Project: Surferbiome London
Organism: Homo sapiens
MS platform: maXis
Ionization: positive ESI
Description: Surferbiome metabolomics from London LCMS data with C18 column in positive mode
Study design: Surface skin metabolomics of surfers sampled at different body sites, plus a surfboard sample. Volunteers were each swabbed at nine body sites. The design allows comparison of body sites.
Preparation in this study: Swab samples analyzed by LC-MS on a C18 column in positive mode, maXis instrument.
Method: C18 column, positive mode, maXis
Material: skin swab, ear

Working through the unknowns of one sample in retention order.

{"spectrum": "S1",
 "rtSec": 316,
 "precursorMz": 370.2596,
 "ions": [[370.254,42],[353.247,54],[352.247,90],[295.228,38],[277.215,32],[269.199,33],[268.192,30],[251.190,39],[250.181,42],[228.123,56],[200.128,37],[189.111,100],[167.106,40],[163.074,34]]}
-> Best ion formula, uncertain: C20H36NO5+.

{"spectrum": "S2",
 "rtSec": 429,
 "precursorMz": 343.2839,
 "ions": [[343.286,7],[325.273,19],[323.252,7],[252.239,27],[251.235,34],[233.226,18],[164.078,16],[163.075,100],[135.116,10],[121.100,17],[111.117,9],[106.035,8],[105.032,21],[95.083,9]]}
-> Ranked ion formulas (unconfirmed): C20H39O4+, score 0.87. If right, neutral C20H38O4, [M+H]+. Assuming C20H39O4+: fragments: 325.273 C20H37O3+, 251.235 C17H31O+, 233.226 C17H29+, 135.116 C10H15+, 121.100 C9H13+, 111.117 C8H15+.

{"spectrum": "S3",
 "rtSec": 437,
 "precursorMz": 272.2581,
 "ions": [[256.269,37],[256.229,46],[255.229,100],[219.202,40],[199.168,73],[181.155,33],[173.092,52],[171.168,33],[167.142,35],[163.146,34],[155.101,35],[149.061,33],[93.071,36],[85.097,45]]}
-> Best ion formula, uncertain: C16H34NO2+. Much of the strong signal is not assigned to this ion.

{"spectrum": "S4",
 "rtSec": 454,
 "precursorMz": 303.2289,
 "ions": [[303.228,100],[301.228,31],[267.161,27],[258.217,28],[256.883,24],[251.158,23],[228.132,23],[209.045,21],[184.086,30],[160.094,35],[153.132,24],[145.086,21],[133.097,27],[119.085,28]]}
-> Composition C18H32NaO2+; not identified further. This ion alone may not settle the call. Much of the strong signal is not assigned to this ion.

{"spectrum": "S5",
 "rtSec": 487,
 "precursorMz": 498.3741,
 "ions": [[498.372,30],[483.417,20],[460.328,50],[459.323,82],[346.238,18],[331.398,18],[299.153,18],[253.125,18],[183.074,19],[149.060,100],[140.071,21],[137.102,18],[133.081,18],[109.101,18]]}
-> Fragments with one fitting formula: 140.071 C7H10NO2+, 109.101 C8H13+.

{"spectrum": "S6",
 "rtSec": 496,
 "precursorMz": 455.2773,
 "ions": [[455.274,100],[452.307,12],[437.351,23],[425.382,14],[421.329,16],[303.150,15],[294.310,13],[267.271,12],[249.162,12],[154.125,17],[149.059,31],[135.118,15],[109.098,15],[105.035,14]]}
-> Best ion formula, uncertain: C26H40NaO5+. This ion alone may not settle the call.
